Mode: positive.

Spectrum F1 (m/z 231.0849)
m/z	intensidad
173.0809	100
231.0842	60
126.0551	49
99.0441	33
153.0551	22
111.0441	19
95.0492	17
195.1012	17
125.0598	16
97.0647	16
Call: Ion formula probably C8H16NaO6+. Estimated probability 0.61. Elutes at 0.5 min.
Peak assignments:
- m/z 95.0492 C6H7O+
- m/z 97.0647 C6H9O+
- m/z 99.0441 C5H7O2+
- m/z 111.0441 C6H7O2+
- m/z 125.0598 C7H9O2+
- m/z 153.0551 C8H9O3+ (loss of H7NaO3)
- m/z 173.0809 C8H13O4+ (loss of H3NaO2)
- m/z 231.0842 C8H16NaO6+ (precursor)

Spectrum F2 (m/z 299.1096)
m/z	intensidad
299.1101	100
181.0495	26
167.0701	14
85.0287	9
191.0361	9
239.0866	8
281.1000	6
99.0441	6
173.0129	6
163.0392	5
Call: Mass differences fit H2O to 281.1000. Small ions: 85.0287 C4H5O2+. Elutes at 0.5 min.

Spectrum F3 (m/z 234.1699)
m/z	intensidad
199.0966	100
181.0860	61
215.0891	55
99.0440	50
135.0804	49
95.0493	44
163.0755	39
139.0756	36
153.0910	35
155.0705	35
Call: C11H24NO4+; most likely C11H20O4 as [M+NH4]+. No structure assigned. Estimated probability 0.73. Elutes at 0.5 min.
Peak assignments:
- m/z 95.0493 C6H7O+
- m/z 99.0440 C5H7O2+
- m/z 139.0756 C8H11O2+ (loss of C3H13NO2)
- m/z 153.0910 C9H13O2+ (loss of C2H11NO2)

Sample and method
Organism: Homo sapiens
Mass spectrometer: Q Exactive
Run details: method: C18 reverse phase, positive ESI, Q Exactive; time: day 3; material: oral cavity swab; extract: ethanol-water (9:1)
Repository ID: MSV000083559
